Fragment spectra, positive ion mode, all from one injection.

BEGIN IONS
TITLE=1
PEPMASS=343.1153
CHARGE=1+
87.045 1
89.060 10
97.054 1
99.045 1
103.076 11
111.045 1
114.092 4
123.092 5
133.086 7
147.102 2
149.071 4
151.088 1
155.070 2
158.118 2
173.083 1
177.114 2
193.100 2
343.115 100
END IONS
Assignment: Ion C14H24KO7+, likely [M+K]+ of C14H24O7; structure open. Another ion of the same compound would help confirm this. It comes off at 179 s.
Fragment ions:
- m/z 343.115 C14H24KO7+ (precursor)
- m/z 193.100 C10H18KO+
- m/z 151.088 C8H16K+
- m/z 147.102 C7H15O3+
- m/z 133.086 C6H13O3+
- m/z 103.076 C5H11O2+
- m/z 89.060 C4H9O2+

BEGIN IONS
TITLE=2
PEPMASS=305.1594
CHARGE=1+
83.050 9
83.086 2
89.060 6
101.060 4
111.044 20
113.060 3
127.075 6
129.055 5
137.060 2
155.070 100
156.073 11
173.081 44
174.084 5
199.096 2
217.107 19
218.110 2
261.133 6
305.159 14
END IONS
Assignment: Ion C14H25O7+, likely [M+H]+ of C14H24O7; structure open. It comes off at 179 s.
Chance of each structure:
- 1,4,7,10,13-pentaoxacyclononadecane-14,19-dione, O=C1CCCCC(=O)OCCOCCOCCOCCO1 as [M+H]+, p=37%
- bis[2-(2-hydroxyethoxy)ethyl] hexanedioate, O=C(CCCCC(=O)OCCOCCO)OCCOCCO as [M+H-H2O]+, p=8%
- other, p=55%
Fragment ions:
- m/z 305.159 C14H25O7+ (precursor)
- m/z 261.133 C12H21O6+ (C2H4O lost)
- m/z 217.107 C10H17O5+ (C4H8O2 lost)
- m/z 129.055 C6H9O3+
- m/z 127.075 C7H11O2+
- m/z 111.044 C6H7O2+
- m/z 89.060 C4H9O2+
- m/z 83.050 C5H7O+

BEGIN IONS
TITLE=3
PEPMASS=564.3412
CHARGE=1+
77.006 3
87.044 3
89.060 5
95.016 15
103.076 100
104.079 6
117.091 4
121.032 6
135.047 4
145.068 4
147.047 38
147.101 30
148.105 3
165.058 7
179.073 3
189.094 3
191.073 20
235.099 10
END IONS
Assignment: Best ion formula, uncertain: C24H54NO11S+. It comes off at 180 s.
Fragment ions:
- m/z 147.101 C7H15O3+
- m/z 147.047 C6H11O2S+
- m/z 121.032 C4H9O2S+
- m/z 117.091 C6H13O2+
- m/z 103.076 C5H11O2+
- m/z 95.016 C2H7O2S+
- m/z 89.060 C4H9O2+

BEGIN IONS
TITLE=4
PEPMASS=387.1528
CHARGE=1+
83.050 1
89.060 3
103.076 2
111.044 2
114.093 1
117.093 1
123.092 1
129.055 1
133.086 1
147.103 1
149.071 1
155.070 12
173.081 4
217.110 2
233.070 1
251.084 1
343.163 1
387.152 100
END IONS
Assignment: Ion C18H24N2NaO6+, likely [M+Na]+ of C18H24N2O6; structure open. Another ion of the same compound would help confirm this. It comes off at 181 s.
Fragment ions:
- m/z 387.152 C18H24N2NaO6+ (precursor)
- m/z 343.163 C17H24N2NaO4+ (CO2 lost)
- m/z 217.110 C13H15NO2+•
- m/z 149.071 C8H9N2O+
- m/z 133.086 C6H13O3+
- m/z 129.055 C6H9O3+
- m/z 123.092 C7H11N2+
- m/z 111.044 C6H7O2+
- m/z 103.076 C5H11O2+
- m/z 89.060 C4H9O2+
- m/z 83.050 C5H7O+

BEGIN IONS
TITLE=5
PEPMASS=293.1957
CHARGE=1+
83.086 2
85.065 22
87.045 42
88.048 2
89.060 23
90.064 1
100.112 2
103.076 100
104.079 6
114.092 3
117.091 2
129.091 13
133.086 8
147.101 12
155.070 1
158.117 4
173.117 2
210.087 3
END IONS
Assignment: Ion C14H29O6+, likely [M+H]+ of C14H28O6; structure open. It comes off at 181 s.
Chance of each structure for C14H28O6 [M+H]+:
- C=CCOCCOCCOCCOCCOCCOC, p=47%
- 2,12-dimethyl-1,4,7,10,13,16-hexaoxacyclooctadecane, CC1COCCOCCOCC(C)OCCOCCO1, p=3%
- other, p=50%
Fragment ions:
- m/z 147.101 C7H15O3+
- m/z 133.086 C6H13O3+
- m/z 129.091 C7H13O2+
- m/z 103.076 C5H11O2+
- m/z 89.060 C4H9O2+
- m/z 87.045 C4H7O2+
- m/z 85.065 C5H9O+

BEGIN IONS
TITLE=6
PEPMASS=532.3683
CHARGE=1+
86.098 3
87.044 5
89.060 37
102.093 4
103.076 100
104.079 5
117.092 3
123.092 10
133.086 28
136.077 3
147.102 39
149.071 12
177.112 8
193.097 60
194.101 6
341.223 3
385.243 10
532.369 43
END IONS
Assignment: Best ion formula, uncertain: C24H54NO11+. It comes off at 181 s.
Chance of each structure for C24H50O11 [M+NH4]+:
- COCCOCCOCCOCCOCCOCCOCCOCCOCCOCCOC(C)C, p=38%
- other, p=62%
Fragment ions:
- m/z 532.369 C24H54NO11+ (precursor)
- m/z 385.243 C17H37O9+
- m/z 177.112 C8H17O4+
- m/z 147.102 C7H15O3+
- m/z 133.086 C6H13O3+
- m/z 103.076 C5H11O2+
- m/z 89.060 C4H9O2+
- m/z 87.044 C4H7O2+

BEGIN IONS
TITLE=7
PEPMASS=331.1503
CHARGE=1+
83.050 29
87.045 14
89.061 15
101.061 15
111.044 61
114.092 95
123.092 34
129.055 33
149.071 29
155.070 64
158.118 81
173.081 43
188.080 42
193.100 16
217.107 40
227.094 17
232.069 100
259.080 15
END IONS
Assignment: Small ions: 123.092 C7H11N2+, 111.044 C6H7O2+, 83.050 C5H7O+. Candidate ion formulas, none certain: C14H23N2O7+ (score 0.28, explains 74%). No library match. It comes off at 181 s.

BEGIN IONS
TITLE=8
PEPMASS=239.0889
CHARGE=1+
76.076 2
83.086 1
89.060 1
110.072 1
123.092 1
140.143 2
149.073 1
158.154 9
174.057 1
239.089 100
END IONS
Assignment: Ion formula C10H16NaO5+; adduct and structure open. Another ion of the same compound would help confirm this. It comes off at 182 s.

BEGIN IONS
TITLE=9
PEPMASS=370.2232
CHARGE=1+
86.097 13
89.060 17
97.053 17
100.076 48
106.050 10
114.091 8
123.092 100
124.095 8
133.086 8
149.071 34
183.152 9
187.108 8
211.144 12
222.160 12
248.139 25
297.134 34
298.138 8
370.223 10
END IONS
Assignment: Ion C20H28N5O2+, likely [M+H]+ of C20H27N5O2; structure open. It comes off at 182 s.
Fragment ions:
- m/z 370.223 C20H28N5O2+ (precursor)
- m/z 297.134 C16H17N4O2+ (C4H11N lost)
- m/z 248.139 C13H18N3O2+
- m/z 222.160 C12H20N3O+
- m/z 211.144 C11H19N2O2+
- m/z 149.071 C8H9N2O+
- m/z 123.092 C7H11N2+
- m/z 114.091 C6H12NO+
- m/z 100.076 C5H10NO+
- m/z 86.097 C5H12N+

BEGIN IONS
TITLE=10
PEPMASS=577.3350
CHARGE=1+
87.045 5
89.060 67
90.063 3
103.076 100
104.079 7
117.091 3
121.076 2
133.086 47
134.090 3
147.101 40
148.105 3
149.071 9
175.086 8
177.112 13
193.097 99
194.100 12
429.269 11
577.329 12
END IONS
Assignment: Small ions: 103.076 C5H11O2+, 89.060 C4H9O2+. Commonly read as 89.060 (polyethylene glycol unit), though other structures fit. Formula: undetermined. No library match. It comes off at 183 s.

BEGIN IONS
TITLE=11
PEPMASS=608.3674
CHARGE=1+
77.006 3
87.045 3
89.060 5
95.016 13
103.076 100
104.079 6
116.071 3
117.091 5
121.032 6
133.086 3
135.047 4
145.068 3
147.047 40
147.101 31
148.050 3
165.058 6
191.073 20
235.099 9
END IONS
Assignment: Best ion formula, uncertain: C26H58NO12S+. It comes off at 183 s.
Fragment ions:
- m/z 147.101 C7H15O3+
- m/z 147.047 C6H11O2S+
- m/z 135.047 C5H11O2S+
- m/z 121.032 C4H9O2S+
- m/z 117.091 C6H13O2+
- m/z 103.076 C5H11O2+
- m/z 95.016 C2H7O2S+
- m/z 89.060 C4H9O2+

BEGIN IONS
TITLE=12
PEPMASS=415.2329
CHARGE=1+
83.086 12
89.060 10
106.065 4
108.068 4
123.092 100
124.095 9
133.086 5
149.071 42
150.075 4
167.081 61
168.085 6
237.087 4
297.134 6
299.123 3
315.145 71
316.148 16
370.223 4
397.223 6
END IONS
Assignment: Best ion formula, uncertain: C22H31N4O4+. It comes off at 183 s.
Fragment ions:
- m/z 397.223 C22H29N4O3+ (H2O lost)
- m/z 315.145 C16H19N4O3+
- m/z 297.134 C16H17N4O2+
- m/z 167.081 C8H11N2O2+
- m/z 149.071 C8H9N2O+
- m/z 123.092 C7H11N2+
- m/z 106.065 C7H8N+
- m/z 83.086 C6H11+

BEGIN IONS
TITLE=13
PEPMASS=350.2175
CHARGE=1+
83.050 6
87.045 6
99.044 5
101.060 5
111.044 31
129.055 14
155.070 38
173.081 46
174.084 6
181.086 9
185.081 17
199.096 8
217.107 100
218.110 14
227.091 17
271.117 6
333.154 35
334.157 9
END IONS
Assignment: Candidate ion formulas, none certain: C16H32NO7+ (score 0.57, explains 65%). Top candidate: [M+NH4]+ of C16H28O7. If C16H32NO7+: fragment formulas: 217.107 C10H17O5+, 185.081 C9H13O4+, 181.086 C10H13O3+, 129.055 C6H9O3+, 111.044 C6H7O2+, 101.060 C5H9O2+, 99.044 C5H7O2+, 87.045 C4H7O2+, 83.050 C5H7O+. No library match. It comes off at 184 s.

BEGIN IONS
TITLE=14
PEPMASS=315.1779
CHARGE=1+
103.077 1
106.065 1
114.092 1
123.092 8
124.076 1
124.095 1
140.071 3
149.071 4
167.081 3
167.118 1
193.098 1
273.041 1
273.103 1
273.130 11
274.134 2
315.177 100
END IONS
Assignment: Ion formula C14H28NaO6+; adduct and structure open. Another ion of the same compound would help confirm this. It comes off at 184 s.

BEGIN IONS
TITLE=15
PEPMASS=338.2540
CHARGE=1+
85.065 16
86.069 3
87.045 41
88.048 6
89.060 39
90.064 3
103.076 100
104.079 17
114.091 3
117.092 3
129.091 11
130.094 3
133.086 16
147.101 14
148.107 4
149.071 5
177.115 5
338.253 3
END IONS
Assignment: Best ion formula, uncertain: C16H36NO6+. It comes off at 186 s.
Chance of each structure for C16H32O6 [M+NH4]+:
- C=CCOCCOCCOCCOCCOCCOC(C)C, p=13%
- C=CCOCCOCCOCCOCCOCCOCCC (in silico), p=9%
- other, p=78%
Fragment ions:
- m/z 338.253 C16H36NO6+ (precursor)
- m/z 147.101 C7H15O3+
- m/z 133.086 C6H13O3+
- m/z 129.091 C7H13O2+
- m/z 103.076 C5H11O2+
- m/z 89.060 C4H9O2+
- m/z 87.045 C4H7O2+
- m/z 85.065 C5H9O+

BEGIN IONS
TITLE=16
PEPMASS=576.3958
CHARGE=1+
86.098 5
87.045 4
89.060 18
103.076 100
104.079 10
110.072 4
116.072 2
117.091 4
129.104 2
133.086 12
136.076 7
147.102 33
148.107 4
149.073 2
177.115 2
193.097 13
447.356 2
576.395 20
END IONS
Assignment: Ion C26H58NO12+, likely [M+NH4]+ of C26H54O12; structure open. Class: Organooxygen compounds. It comes off at 187 s.
Chance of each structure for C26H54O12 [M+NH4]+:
- COCCOCCOCCOCCOCCOCCOCCOCCOCCOCCOCCOC(C)C, p=47%
- CCCOCCOCCOCCOCCOCCOCCOCCOCCOCCOCCOCCOC, p=10%
- CCOCCOCCOCCOCCOCCOCCOCCOCCOCCOCCOCCOCC, p=3%
- other, p=40%
Fragment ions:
- m/z 576.395 C26H58NO12+ (precursor)
- m/z 147.102 C7H15O3+
- m/z 133.086 C6H13O3+
- m/z 103.076 C5H11O2+
- m/z 89.060 C4H9O2+

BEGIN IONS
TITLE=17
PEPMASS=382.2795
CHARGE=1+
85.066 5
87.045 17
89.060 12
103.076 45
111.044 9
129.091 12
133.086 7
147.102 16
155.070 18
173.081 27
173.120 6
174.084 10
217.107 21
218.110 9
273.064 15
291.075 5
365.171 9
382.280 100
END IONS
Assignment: Small ions: 103.076 C5H11O2+, 89.060 C4H9O2+, 87.045 C4H7O2+. Commonly read as 89.060 (polyethylene glycol unit), though other structures fit. Candidate ion formulas, none certain: C18H40NO7+ (score 0.48, explains 61%). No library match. It comes off at 188 s.

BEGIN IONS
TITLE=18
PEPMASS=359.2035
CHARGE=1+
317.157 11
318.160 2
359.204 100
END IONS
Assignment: Ion C16H32NaO7+, likely [M+Na]+ of C16H32O7; structure open. A better scan would help confirm this. It comes off at 188 s.
Chance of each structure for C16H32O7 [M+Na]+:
- C=CCOCCOCCOCCOCCOCCOCCOC, p=20%
- other, p=80%
Fragment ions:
- m/z 359.204 C16H32NaO7+ (precursor)
- m/z 317.157 C13H26NaO7+ (C3H6 lost)

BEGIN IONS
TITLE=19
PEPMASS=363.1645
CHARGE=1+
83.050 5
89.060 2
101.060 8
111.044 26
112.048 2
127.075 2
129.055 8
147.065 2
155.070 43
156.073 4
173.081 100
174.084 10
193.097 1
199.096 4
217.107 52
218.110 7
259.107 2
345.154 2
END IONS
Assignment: [M+H]+ of C16H26O9; best candidate, uncertain: O=C(O)CCCCC(=O)OCCOCCOC(=O)CCCCC(=O)O. Class: Carboxylic acids and derivatives. It comes off at 189 s.
Chance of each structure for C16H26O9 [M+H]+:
- O=C(O)CCCCC(=O)OCCOCCOC(=O)CCCCC(=O)O, p=57%
- other, p=43%
Fragment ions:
- m/z 217.107 C10H17O5+
- m/z 129.055 C6H9O3+
- m/z 111.044 C6H7O2+
- m/z 101.060 C5H9O2+
- m/z 83.050 C5H7O+

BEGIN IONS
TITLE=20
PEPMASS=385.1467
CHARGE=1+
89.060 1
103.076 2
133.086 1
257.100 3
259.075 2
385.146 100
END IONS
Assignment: [M+Na]+ of C16H26O9; best candidate, uncertain: O=C(O)CCCCC(=O)OCCOCCOC(=O)CCCCC(=O)O. Class: Carboxylic acids and derivatives. Another ion of the same compound would help confirm this. It comes off at 189 s.
Fragment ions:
- m/z 385.146 C16H26NaO9+ (precursor)
- m/z 257.100 C10H18NaO6+
- m/z 133.086 C6H13O3+
- m/z 103.076 C5H11O2+
- m/z 89.060 C4H9O2+

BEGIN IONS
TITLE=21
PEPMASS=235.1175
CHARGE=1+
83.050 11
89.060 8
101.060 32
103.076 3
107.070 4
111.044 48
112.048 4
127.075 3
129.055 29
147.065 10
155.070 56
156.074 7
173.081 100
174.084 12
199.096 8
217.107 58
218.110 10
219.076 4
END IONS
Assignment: [M+H]+ of C10H18O6; a weak lead is 6-[2-(2-hydroxyethoxy)ethoxy]-6-oxohexanoic acid, O=C(O)CCCCC(=O)OCCOCCO or something close to it. Class: Hydroxy acids and derivatives. It comes off at 189 s.
Chance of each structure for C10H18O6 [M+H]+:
- 6-[2-(2-hydroxyethoxy)ethoxy]-6-oxohexanoic acid, O=C(O)CCCCC(=O)OCCOCCO, p=33%
- bis(2-hydroxyethyl) hexanedioate, O=C(CCCCC(=O)OCCO)OCCO, p=18%
- other, p=49%
Fragment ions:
- m/z 217.107 C10H17O5+ (H2O lost)
- m/z 199.096 C10H15O4+ (2 H2O lost)
- m/z 147.065 C6H11O4+ (C4H8O2 lost)
- m/z 129.055 C6H9O3+
- m/z 111.044 C6H7O2+
- m/z 107.070 C4H11O3+
- m/z 101.060 C5H9O2+
- m/z 89.060 C4H9O2+
- m/z 83.050 C5H7O+

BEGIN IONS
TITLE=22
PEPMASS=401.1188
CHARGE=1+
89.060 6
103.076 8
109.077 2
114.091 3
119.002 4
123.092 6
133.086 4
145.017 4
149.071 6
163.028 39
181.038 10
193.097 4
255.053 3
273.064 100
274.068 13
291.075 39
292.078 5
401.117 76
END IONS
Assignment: Candidate ion formulas, none certain: C16H21N2O10+ (score 0.76, explains 94%). Top candidate: [M+H]+ of C16H20N2O10. If C16H21N2O10+: assigned ions: 149.071 C8H9N2O+, 123.092 C7H11N2+, 103.076 C5H11O2+, 89.060 C4H9O2+. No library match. It comes off at 190 s.

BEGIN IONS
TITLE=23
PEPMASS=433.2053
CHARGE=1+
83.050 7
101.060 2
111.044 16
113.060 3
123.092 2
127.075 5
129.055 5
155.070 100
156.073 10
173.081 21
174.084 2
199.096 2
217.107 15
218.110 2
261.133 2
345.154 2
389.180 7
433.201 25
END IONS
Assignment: [M+H]+ of C20H32O10; best candidate, uncertain: 1,4,7,14,17,20-hexaoxacyclohexacosane-8,13,21,26-tetrone, O=C1CCCCC(=O)OCCOCCOC(=O)CCCCC(=O)OCCOCCO1. Class: Carboxylic acids and derivatives. It comes off at 191 s.
Chance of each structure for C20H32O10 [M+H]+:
- 1,4,7,14,17,20-hexaoxacyclohexacosane-8,13,21,26-tetrone, O=C1CCCCC(=O)OCCOCCOC(=O)CCCCC(=O)OCCOCCO1, p=67%
- other, p=33%
Fragment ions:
- m/z 389.180 C18H29O9+ (C2H4O lost)
- m/z 217.107 C10H17O5+
- m/z 129.055 C6H9O3+
- m/z 127.075 C7H11O2+
- m/z 111.044 C6H7O2+
- m/z 83.050 C5H7O+

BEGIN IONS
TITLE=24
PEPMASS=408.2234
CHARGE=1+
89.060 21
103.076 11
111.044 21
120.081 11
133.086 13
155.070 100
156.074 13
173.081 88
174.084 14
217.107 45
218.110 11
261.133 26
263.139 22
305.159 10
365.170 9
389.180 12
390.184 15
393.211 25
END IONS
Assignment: Candidate ion formulas, none certain: C18H34NO9+ (score 0.58, explains 79%). If C18H34NO9+: fragments: 305.159 C14H25O7+, 261.133 C12H21O6+, 217.107 C10H17O5+, 133.086 C6H13O3+, 111.044 C6H7O2+, 103.076 C5H11O2+, 89.060 C4H9O2+. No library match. It comes off at 192 s.

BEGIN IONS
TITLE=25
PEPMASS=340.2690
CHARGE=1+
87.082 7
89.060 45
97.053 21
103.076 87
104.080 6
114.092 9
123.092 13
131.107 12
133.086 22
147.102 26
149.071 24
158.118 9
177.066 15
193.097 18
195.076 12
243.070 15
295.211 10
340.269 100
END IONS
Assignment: Best ion formula, uncertain: C16H38NO6+. It comes off at 193 s.
Fragment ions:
- m/z 340.269 C16H38NO6+ (precursor)
- m/z 295.211 C14H31O6+ (C2H7N lost)
- m/z 158.118 C8H16NO2+
- m/z 147.102 C7H15O3+
- m/z 133.086 C6H13O3+
- m/z 131.107 C7H15O2+
- m/z 103.076 C5H11O2+
- m/z 89.060 C4H9O2+

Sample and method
Source: Homo sapiens
Acquired on: Q Exactive
Study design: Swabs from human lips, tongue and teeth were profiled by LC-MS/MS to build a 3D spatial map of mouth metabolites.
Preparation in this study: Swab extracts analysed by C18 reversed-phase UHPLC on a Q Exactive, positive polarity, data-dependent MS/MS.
Material: mouth swab
Method: C18 RP-UHPLC, Q Exactive, positive mode
Title: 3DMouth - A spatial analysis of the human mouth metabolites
Keywords: Human, Swab, Mouth, Teeth
